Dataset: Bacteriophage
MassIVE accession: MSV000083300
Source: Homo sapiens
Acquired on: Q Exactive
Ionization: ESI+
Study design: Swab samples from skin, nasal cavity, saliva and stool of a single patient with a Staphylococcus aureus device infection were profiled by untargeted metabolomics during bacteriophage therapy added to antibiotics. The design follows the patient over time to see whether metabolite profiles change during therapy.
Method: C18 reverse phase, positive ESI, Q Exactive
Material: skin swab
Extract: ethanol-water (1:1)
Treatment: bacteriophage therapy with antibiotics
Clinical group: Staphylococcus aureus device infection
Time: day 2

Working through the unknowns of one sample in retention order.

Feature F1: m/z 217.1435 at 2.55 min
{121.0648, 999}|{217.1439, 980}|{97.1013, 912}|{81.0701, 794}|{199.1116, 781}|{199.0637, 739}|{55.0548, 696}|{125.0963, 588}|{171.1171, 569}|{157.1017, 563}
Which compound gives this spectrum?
Tentatively the lipid MG 8:1 (C11H20O4, [M+H]+). Confidence 0.51.
Fragment ions: 55.0548: C4H7+ loss of C7H14O4; 81.0701: C6H9+ loss of C5H12O4; 97.1013: C7H13+ loss of C4H8O4; 121.0648: C8H9O+ loss of C3H12O3; 125.0963: C8H13O+ loss of C3H8O3; 217.1439: C11H21O4+ (precursor)

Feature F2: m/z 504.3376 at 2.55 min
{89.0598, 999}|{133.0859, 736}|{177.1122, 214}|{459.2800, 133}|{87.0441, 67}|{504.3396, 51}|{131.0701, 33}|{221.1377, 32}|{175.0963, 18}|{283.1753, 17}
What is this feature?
[M+NH4]+ of C22H46O11; best candidate, uncertain: CCOCCOCCOCCOCCOCCOCCOCCOCCOCCOCCO. Likely class: Organooxygen compounds. Confidence 0.64.
Structure candidates for C22H46O11 [M+NH4]+, most likely first: CCOCCOCCOCCOCCOCCOCCOCCOCCOCCOCCO (0.64); OCCOCCOCCOCCOCCCCOCCOCCOCCOCCOCCO (0.03); not listed (0.33)
Fragment ions: 87.0441: C4H7O2+; 89.0598: C4H9O2+; 133.0859: C6H13O3+; 177.1122: C8H17O4+; 459.2800: C20H43O11+ loss of C2H7N; 504.3396: C22H50NO11+ (precursor)

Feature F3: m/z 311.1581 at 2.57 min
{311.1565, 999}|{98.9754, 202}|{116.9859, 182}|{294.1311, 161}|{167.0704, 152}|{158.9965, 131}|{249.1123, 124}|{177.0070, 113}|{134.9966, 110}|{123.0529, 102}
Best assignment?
Tentative composition C13H24N2NaO5+. Confidence 0.59.
Fragment ions: 123.0529: C4H8N2NaO+ loss of C9H16O4; 167.0704: C9H11O3+ loss of C4H13N2NaO2; 294.1311: C13H21NNaO5+ loss of NH3; 311.1565: C13H24N2NaO5+ (precursor)

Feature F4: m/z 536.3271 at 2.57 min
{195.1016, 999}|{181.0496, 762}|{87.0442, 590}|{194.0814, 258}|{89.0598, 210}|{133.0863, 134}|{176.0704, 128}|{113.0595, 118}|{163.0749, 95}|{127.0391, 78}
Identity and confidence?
Tentative composition C22H50NO13+. This scan alone may not settle the call. Confidence 0.81.
Fragment ions: 87.0442: C4H7O2+; 89.0598: C4H9O2+; 113.0595: C6H9O2+; 127.0391: C6H7O3+; 133.0863: C6H13O3+; 163.0749: C10H11O2+; 176.0704: C10H10NO2+; 181.0496: C9H9O4+; 194.0814: C10H12NO3+; 195.1016: C11H15O3+

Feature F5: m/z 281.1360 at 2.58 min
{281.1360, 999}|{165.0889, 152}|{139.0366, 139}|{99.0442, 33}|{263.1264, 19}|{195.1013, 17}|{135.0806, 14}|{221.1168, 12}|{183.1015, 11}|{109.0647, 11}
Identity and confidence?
Ion C13H22NaO5+, likely [M+Na]+ of C13H22O5; structure open. Confidence 0.71.
Fragment ions: 99.0442: C5H7O2+ loss of C8H15NaO3; 109.0647: C7H9O+ loss of C6H13NaO4; 135.0806: C9H11O+ loss of C4H11NaO4; 139.0366: C5H8NaO3+ loss of C8H14O2; 165.0889: C8H14NaO2+ loss of C5H8O3; 183.1015: C10H15O3+ loss of C3H7NaO2; 195.1013: C11H15O3+ loss of C2H7NaO2; 221.1168: C13H17O3+ loss of H5NaO2; 263.1264: C13H20NaO4+ loss of H2O; 281.1360: C13H22NaO5+ (precursor)

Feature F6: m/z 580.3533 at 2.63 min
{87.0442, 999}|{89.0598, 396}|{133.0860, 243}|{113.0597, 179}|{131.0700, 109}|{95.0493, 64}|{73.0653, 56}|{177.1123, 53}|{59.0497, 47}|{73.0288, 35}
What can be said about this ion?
Tentative composition C24H54NO14+. Confidence 0.66.
Structure candidates for C24H50O14 [M+NH4]+, most likely first: OCCOCCOCCOCCOCCOCCOCCOCCOCCOCCOCCOCCOO (0.20); OCCOCCOCCOCCOCCOCCOOCCOCCOCCOCCOCCOCCO (0.04); not listed (0.76)
Fragment ions: 59.0497: C3H7O+; 73.0653: C4H9O+; 87.0442: C4H7O2+; 89.0598: C4H9O2+; 95.0493: C6H7O+; 113.0597: C6H9O2+; 131.0700: C6H11O3+; 133.0860: C6H13O3+; 177.1123: C8H17O4+

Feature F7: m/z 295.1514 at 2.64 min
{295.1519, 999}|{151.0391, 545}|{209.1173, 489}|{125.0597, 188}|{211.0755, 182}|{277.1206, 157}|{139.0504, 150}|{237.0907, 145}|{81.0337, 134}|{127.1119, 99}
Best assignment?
Tentative composition C14H24NaO5+. This ion alone may not settle the call. Confidence 0.89.
Fragment ions: 81.0337: C5H5O+; 125.0597: C7H9O2+ loss of C7H15NaO3; 127.1119: C8H15O+ loss of C6H9NaO4; 151.0391: C8H7O3+ loss of C6H17NaO2; 209.1173: C12H17O3+ loss of C2H7NaO2; 295.1519: C14H24NaO5+ (precursor)

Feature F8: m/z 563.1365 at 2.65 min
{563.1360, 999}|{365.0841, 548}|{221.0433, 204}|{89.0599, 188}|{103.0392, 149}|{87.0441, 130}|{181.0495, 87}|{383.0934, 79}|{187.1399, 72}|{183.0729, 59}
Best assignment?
[M+Na]+ of C24H28O14; a weak lead is COc1cc(C(=O)OCC2OC(Oc3c(OC)cc(C(=O)O)cc3OC)C(O)C(O)C2O)cc(OC)c1O or something close to it. Confidence 0.57.
Structure candidates for C24H28O14 [M+Na]+, most likely first: COc1cc(C(=O)OCC2OC(Oc3c(OC)cc(C(=O)O)cc3OC)C(O)C(O)C2O)cc(OC)c1O (0.57); COc1cc(C(=O)OCC2OC(OC(=O)c3cc(OC)c(O)c(OC)c3)C(O)C(O)C2O)cc(OC)c1O (0.12); not listed (0.31)
Fragment ions: 87.0441: C4H7O2+; 89.0599: C4H9O2+; 103.0392: C4H7O3+; 181.0495: C9H9O4+; 365.0841: C15H18NaO9+ loss of C9H10O5; 563.1360: C24H28NaO14+ (precursor)

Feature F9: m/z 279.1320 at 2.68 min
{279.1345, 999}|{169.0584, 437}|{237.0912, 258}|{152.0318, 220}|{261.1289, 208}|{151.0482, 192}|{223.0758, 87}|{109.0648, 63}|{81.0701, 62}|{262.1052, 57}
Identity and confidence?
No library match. No confident formula. Mass differences fit NH3 to 262.1052. Fragments with one fitting formula: 109.0648 C7H9O+, 81.0701 C6H9+.

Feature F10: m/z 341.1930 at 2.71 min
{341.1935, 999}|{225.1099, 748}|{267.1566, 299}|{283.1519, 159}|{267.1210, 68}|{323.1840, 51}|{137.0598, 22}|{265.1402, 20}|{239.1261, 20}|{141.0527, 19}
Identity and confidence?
Ion C16H30NaO6+, likely [M+Na]+ of C16H30O6; structure open. Confidence 0.80.
Fragment ions: 225.1099: C10H18NaO4+ loss of C6H12O2; 267.1210: C12H20NaO5+ loss of C4H10O; 267.1566: C13H24NaO4+ loss of C3H6O2; 283.1519: C13H24NaO5+ loss of C3H6O; 323.1840: C16H28NaO5+ loss of H2O; 341.1935: C16H30NaO6+ (precursor)

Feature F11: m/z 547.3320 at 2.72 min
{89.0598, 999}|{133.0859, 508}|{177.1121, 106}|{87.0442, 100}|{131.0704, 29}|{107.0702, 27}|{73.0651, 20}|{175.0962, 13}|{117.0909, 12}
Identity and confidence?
[M+H]+ of C24H50O13; best candidate, uncertain: dodecaethylene glycol, OCCOCCOCCOCCOCCOCCOCCOCCOCCOCCOCCOCCO. Confidence 0.60.
Structure candidates for C24H50O13 [M+H]+, most likely first: dodecaethylene glycol, OCCOCCOCCOCCOCCOCCOCCOCCOCCOCCOCCOCCO (0.60); not listed (0.40)
Fragment ions: 87.0442: C4H7O2+; 89.0598: C4H9O2+; 133.0859: C6H13O3+; 177.1121: C8H17O4+

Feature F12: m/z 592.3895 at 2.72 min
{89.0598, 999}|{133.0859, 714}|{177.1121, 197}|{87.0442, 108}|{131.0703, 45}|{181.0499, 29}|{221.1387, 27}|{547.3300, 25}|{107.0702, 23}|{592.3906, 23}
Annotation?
Ion C26H58NO13+, likely [M+NH4]+ of C26H54O13; structure open. Confidence 0.77.
Structure candidates for C26H54O13 [M+NH4]+, most likely first: CCOCCOCCOCCOCCOCCOCCOCCOCCOCCOCCOCCOCCO (0.43); OCCOCCOCCOCCOCCOCCCCOCCOCCOCCOCCOCCOCCO (0.05); not listed (0.52)
Fragment ions: 87.0442: C4H7O2+; 89.0598: C4H9O2+; 131.0703: C6H11O3+; 133.0859: C6H13O3+; 177.1121: C8H17O4+; 592.3906: C26H58NO13+ (precursor)

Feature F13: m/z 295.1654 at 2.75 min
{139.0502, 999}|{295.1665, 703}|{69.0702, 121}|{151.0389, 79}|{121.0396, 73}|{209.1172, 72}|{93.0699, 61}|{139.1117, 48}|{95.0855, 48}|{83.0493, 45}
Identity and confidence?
Tentative composition C15H23N2O4+. This scan alone may not settle the call. Confidence 0.70.
Fragment ions: 69.0702: C5H9+; 83.0493: C5H7O+; 93.0699: C7H9+; 95.0855: C7H11+; 121.0396: C6H5N2O+ loss of C9H18O3; 139.0502: C6H7N2O2+ loss of C9H16O2; 139.1117: C9H15O+ loss of C6H8N2O3; 151.0389: C8H7O3+ loss of C7H16N2O; 209.1172: C12H17O3+ loss of C3H6N2O; 295.1665: C15H23N2O4+ (precursor)

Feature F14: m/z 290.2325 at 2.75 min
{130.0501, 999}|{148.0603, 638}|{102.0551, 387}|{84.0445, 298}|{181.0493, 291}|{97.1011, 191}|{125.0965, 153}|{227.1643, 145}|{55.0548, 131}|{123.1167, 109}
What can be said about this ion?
Tentative composition C15H32NO4+. Confidence 0.74.
Fragment ions: 55.0548: C4H7+; 84.0445: C4H6NO+; 97.1011: C7H13+ loss of C8H19NO4; 102.0551: C4H8NO2+ loss of C11H24O2; 123.1167: C9H15+ loss of C6H17NO4; 125.0965: C8H13O+ loss of C7H19NO3; 130.0501: C5H8NO3+ loss of C10H24O; 148.0603: C5H10NO4+ loss of C10H22; 227.1643: C13H23O3+ loss of C2H9NO

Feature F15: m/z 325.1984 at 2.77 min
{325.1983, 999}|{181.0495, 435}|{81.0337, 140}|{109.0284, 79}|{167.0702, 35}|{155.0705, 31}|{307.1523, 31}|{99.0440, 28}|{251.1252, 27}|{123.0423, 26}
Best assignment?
Tentative composition C16H30NaO5+. This scan alone may not settle the call.

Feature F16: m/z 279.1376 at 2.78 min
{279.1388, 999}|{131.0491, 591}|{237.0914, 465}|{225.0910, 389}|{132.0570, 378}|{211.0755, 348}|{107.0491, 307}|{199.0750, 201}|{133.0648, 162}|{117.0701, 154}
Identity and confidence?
Ion C19H19O2+, likely [M+H]+ of C19H18O2; structure open. Confidence 0.79.
Structure candidates, most likely first: Oc1ccc2cc1Oc1ccc(cc1)CCC=CC=CC2 as [M+H]+ (0.26); Oc1ccc2cc1Oc1ccc(cc1)CCC=CC(O)CC2 as [M+H-H2O]+ (0.04); not listed (0.70)
Fragment ions: 107.0491: C7H7O+ loss of C12H12O; 117.0701: C9H9+ loss of C10H10O2; 131.0491: C9H7O+ loss of C10H12O; 132.0570: C9H8O+•; 133.0648: C9H9O+ loss of C10H10O; 199.0750: C13H11O2+ loss of C6H8; 211.0755: C14H11O2+ loss of C5H8; 225.0910: C15H13O2+ loss of C4H6; 237.0914: C16H13O2+ loss of C3H6; 279.1388: C19H19O2+ (precursor)

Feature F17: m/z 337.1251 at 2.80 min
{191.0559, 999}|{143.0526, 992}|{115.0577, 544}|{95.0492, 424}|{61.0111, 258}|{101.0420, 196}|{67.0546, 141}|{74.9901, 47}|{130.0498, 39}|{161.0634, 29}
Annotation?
Ion C13H25N2O4S2+, likely [M+H]+ of C13H24N2O4S2; structure open. This ion alone may not settle the call. Confidence 0.77.
Fragment ions: 61.0111: C2H5S+; 67.0546: C5H7+; 74.9901: C2H3OS+; 95.0492: C6H7O+; 101.0420: C5H9S+; 115.0577: C6H11S+; 143.0526: C7H11OS+ loss of C6H14N2O3S; 191.0559: C8H15OS2+ loss of C5H10N2O3

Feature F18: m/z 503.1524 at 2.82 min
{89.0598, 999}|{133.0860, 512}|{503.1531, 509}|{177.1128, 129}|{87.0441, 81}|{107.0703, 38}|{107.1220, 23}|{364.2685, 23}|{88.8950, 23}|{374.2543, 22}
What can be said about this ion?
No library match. Ranked ion formulas (unconfirmed): C23H28NaO11+ (score 0.48, explains 81%). Fragments with one fitting formula: 133.0860 C6H13O3+, 89.0598 C4H9O2+, 87.0441 C4H7O2+. Often a marker: 133.0860 (polyethylene glycol unit), 89.0598 (polyethylene glycol unit); isomers are possible.

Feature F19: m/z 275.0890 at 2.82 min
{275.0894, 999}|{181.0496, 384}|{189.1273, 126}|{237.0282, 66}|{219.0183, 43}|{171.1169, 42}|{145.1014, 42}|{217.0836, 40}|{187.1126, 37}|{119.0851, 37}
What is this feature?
Tentative composition C13H16NaO5+. Confidence 0.53.
Structure candidates for C13H16O5 [M+Na]+, most likely first: CCOC(=O)C1CC(=O)C(=C(O)C2CC2)C(=O)C1 (0.07); (2-acetyloxy-3-phenoxypropyl) acetate, CC(=O)OCC(COc1ccccc1)OC(C)=O (0.05); not listed (0.88)
Fragment ions: 119.0851: C9H11+ loss of C4H5NaO5; 145.1014: C11H13+ loss of C2H3NaO5; 181.0496: C9H9O4+ loss of C4H7NaO; 217.0836: C11H14NaO3+ loss of C2H2O2; 275.0894: C13H16NaO5+ (precursor)

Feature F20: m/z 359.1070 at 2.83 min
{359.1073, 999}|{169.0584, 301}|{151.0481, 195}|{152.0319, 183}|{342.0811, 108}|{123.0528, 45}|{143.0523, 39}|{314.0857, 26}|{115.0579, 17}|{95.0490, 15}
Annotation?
Ion C13H24N2NaO4S2+, likely [M+Na]+ of C13H24N2O4S2; structure open. Confidence 0.81.
Fragment ions: 95.0490: C6H7O+; 115.0579: C6H11S+; 123.0528: C4H8N2NaO+; 143.0523: C7H11OS+; 151.0481: C5H8N2NaO2+; 152.0319: C5H7NNaO3+; 169.0584: C5H10N2NaO3+ loss of C8H14OS2; 314.0857: C12H21NNaO3S2+ loss of CH3NO; 342.0811: C13H21NNaO4S2+ loss of NH3; 359.1073: C13H24N2NaO4S2+ (precursor)

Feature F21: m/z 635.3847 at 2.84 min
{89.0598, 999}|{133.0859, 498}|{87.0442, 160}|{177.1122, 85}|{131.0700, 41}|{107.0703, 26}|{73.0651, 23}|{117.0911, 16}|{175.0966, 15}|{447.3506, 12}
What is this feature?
Likely HO-PEG14-OH, OCCOCCOCCOCCOCCOCCOCCOCCOCCOCCOCCOCCOCCOCCO (C28H58O15, [M+H]+). Confidence 0.83.
Structure candidates for C28H58O15 [M+H]+, most likely first: HO-PEG14-OH, OCCOCCOCCOCCOCCOCCOCCOCCOCCOCCOCCOCCOCCOCCO (0.83); not listed (0.17)
Fragment ions: 87.0442: C4H7O2+; 89.0598: C4H9O2+ from *CCOCCO; 131.0700: C6H11O3+; 133.0859: C6H13O3+ from *CCOCCOCCO; 177.1122: C8H17O4+ from *CCOCCOCCOCCO

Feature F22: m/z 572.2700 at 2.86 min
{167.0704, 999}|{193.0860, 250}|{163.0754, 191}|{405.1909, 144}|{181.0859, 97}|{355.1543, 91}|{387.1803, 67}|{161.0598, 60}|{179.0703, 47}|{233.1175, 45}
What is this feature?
[M+NH4]+ of C27H38O12; a weak lead is Ssioriside, COc1cc(CC(CO)C(COC2OCC(O)C(O)C2O)Cc2cc(OC)c(O)c(OC)c2)cc(OC)c1O or something close to it. Confidence 0.69.
Structure candidates for C27H38O12 [M+NH4]+, most likely first: Ssioriside, COc1cc(CC(CO)C(COC2OCC(O)C(O)C2O)Cc2cc(OC)c(O)c(OC)c2)cc(OC)c1O (0.69); not listed (0.31)
Fragment ions: 161.0598: C10H9O2+; 163.0754: C10H11O2+; 167.0704: C9H11O3+; 179.0703: C10H11O3+; 181.0859: C10H13O3+; 193.0860: C11H13O3+; 233.1175: C14H17O3+; 405.1909: C22H29O7+ loss of C5H13NO5

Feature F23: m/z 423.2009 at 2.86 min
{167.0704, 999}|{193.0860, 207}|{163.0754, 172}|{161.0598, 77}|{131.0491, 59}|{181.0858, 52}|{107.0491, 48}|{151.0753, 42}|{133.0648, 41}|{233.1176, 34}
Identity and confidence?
[M+H]+ of C22H30O8; best candidate, uncertain: 5,5'-Dimethoxysecoisolariciresinol, COc1cc(CC(CO)C(CO)Cc2cc(OC)c(O)c(OC)c2)cc(OC)c1O. Likely class: Dibenzylbutane lignans. Confidence 0.56.
Structure candidates for C22H30O8 [M+H]+, most likely first: 5,5'-Dimethoxysecoisolariciresinol, COc1cc(CC(CO)C(CO)Cc2cc(OC)c(O)c(OC)c2)cc(OC)c1O (0.56); COc1cc(CC(O)C(O)CC(O)CCc2cc(OC)c(O)c(OC)c2)ccc1O (0.04); not listed (0.40)
Fragment ions: 107.0491: C7H7O+; 131.0491: C9H7O+; 133.0648: C9H9O+; 151.0753: C9H11O2+; 161.0598: C10H9O2+; 163.0754: C10H11O2+; 167.0704: C9H11O3+; 181.0858: C10H13O3+; 193.0860: C11H13O3+

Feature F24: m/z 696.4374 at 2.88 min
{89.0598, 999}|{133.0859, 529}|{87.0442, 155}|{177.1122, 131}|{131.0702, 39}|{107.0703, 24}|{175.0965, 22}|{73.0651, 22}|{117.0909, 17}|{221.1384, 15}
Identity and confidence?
Likely HO-PEG15-OH, OCCOCCOCCOCCOCCOCCOCCOCCOCCOCCOCCOCCOCCOCCOCCO (C30H62O16, [M+NH4]+). Likely class: Organooxygen compounds. Confidence 0.89.
Structure candidates for C30H62O16 [M+NH4]+, most likely first: HO-PEG15-OH, OCCOCCOCCOCCOCCOCCOCCOCCOCCOCCOCCOCCOCCOCCOCCO (0.89); not listed (0.11)
Fragment ions: 87.0442: C4H7O2+; 89.0598: C4H9O2+ from *CCOCCO; 133.0859: C6H13O3+ from *CCOCCOCCO; 177.1122: C8H17O4+ from *CCOCCOCCOCCO

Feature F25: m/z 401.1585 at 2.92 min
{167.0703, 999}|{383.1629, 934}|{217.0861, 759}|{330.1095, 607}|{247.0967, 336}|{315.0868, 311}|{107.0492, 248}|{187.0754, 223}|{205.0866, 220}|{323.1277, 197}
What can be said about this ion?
Likely syringaresinol, COc1cc(C2OCC3C(c4cc(OC)c(O)c(OC)c4)OCC23)cc(OC)c1O (C22H26O8, [M+H-H2O]+). Confidence 0.84.
Structure candidates for C22H26O8 [M+H-H2O]+, most likely first: syringaresinol, COc1cc(C2OCC3C(c4cc(OC)c(O)c(OC)c4)OCC23)cc(OC)c1O (0.84); not listed (0.16)
Fragment ions: 107.0492: C7H7O+; 167.0703: C9H11O3+; 187.0754: C12H11O2+; 205.0866: C12H13O3+ loss of C10H12O4; 217.0861: C13H13O3+ loss of C9H12O4; 247.0967: C14H15O4+ loss of C8H10O3; 315.0868: C17H15O6+ loss of C5H10O; 323.1277: C20H19O4+ loss of C2H6O3; 330.1095: C18H18O6+•

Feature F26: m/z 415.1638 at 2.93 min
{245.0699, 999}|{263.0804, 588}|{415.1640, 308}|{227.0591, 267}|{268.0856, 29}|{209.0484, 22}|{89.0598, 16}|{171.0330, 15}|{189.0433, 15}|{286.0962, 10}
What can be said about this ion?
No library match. Ranked ion formulas (unconfirmed): C16H33O8P2+ (score 0.10, explains 100%); C21H29NaO5P+ (score 0.09, explains 100%).

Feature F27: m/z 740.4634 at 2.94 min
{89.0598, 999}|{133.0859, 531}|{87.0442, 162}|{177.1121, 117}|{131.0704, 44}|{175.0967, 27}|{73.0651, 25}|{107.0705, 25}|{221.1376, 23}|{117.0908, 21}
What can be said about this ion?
Likely HO-PEG16-OH, OCCOCCOCCOCCOCCOCCOCCOCCOCCOCCOCCOCCOCCOCCOCCOCCO (C32H66O17, [M+NH4]+). Confidence 0.84.
Structure candidates for C32H66O17 [M+NH4]+, most likely first: HO-PEG16-OH, OCCOCCOCCOCCOCCOCCOCCOCCOCCOCCOCCOCCOCCOCCOCCOCCO (0.84); not listed (0.16)
Fragment ions: 87.0442: C4H7O2+; 89.0598: C4H9O2+ from *CCOCCO; 131.0704: C6H11O3+; 133.0859: C6H13O3+ from *CCOCCOCCO; 177.1121: C8H17O4+ from *CCOCCOCCOCCO

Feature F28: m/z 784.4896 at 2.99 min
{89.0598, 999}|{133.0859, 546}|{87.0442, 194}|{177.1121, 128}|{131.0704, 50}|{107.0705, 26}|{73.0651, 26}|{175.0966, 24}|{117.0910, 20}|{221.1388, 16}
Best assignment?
Likely HO-PEG17-OH, OCCOCCOCCOCCOCCOCCOCCOCCOCCOCCOCCOCCOCCOCCOCCOCCOCCO (C34H70O18, [M+NH4]+). Confidence 0.87.
Structure candidates for C34H70O18 [M+NH4]+, most likely first: HO-PEG17-OH, OCCOCCOCCOCCOCCOCCOCCOCCOCCOCCOCCOCCOCCOCCOCCOCCOCCO (0.87); not listed (0.13)
Fragment ions: 87.0442: C4H7O2+; 89.0598: C4H9O2+ from *CCOCCO; 131.0704: C6H11O3+; 133.0859: C6H13O3+ from *CCOCCOCCO; 177.1121: C8H17O4+ from *CCOCCOCCOCCO

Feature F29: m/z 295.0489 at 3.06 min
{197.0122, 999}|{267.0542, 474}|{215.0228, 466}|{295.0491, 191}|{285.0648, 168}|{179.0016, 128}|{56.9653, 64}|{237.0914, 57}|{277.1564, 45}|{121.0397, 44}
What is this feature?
Likely metal adduct ion. This scan alone may not settle the call. Confidence 0.81.

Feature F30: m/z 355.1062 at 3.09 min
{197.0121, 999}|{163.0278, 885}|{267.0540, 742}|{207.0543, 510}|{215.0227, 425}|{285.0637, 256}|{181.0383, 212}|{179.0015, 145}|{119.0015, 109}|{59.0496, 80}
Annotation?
Likely metal adduct ion. Confidence 0.88.

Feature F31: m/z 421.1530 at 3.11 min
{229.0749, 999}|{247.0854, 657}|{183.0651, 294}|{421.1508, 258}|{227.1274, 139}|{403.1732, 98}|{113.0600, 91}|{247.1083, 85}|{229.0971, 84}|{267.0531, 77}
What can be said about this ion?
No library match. No confident formula. Fragments with one fitting formula: 113.0600 C6H9O2+.

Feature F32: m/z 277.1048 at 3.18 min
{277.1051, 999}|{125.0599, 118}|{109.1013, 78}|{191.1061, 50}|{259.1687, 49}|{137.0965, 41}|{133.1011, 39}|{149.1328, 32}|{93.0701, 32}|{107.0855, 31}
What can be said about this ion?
Ion C13H18NaO5+, likely [M+Na]+ of C13H18O5; structure open. Confidence 0.80.
Fragment ions: 93.0701: C7H9+ loss of C6H9NaO5; 107.0855: C8H11+ loss of C5H7NaO5; 109.1013: C8H13+ loss of C5H5NaO5; 125.0599: C7H9O2+ loss of C6H9NaO3; 133.1011: C10H13+ loss of C3H5NaO5; 137.0965: C9H13O+ loss of C4H5NaO4; 149.1328: C11H17+ loss of C2HNaO5; 191.1061: C12H15O2+ loss of CH3NaO3; 277.1051: C13H18NaO5+ (precursor)

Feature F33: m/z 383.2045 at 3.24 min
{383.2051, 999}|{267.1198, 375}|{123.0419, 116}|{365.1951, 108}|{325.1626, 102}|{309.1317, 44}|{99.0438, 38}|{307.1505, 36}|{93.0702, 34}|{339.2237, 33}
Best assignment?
[M+Na]+ of C18H32O7; best candidate, uncertain: Tributyl citrate, CCCCOC(=O)CC(O)(CC(=O)OCCCC)C(=O)OCCCC. This scan alone may not settle the call. Confidence 0.52.
Structure candidates for C18H32O7 [M+Na]+, most likely first: Tributyl citrate, CCCCOC(=O)CC(O)(CC(=O)OCCCC)C(=O)OCCCC (0.52); not listed (0.48)
Fragment ions: 93.0702: C7H9+; 99.0438: C5H7O2+; 123.0419: C5H8NaO2+; 267.1198: C12H20NaO5+ loss of C6H12O2; 307.1505: C15H24NaO5+ loss of C3H8O2; 309.1317: C14H22NaO6+ loss of C4H10O; 325.1626: C15H26NaO6+ loss of C3H6O; 365.1951: C18H30NaO6+ loss of H2O; 383.2051: C18H32NaO7+ (precursor)

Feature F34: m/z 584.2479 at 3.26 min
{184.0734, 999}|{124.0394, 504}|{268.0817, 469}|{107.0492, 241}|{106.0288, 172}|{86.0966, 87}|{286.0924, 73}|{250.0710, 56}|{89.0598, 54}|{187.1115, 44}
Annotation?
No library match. Ranked ion formulas (unconfirmed): C31H38NO10+ (score 0.48, explains 96%); C24H43NO13P+ (score 0.09, explains 100%). Fragments with one fitting formula: 124.0394 C6H6NO2+, 107.0492 C7H7O+, 89.0598 C4H9O2+, 86.0966 C5H12N+.
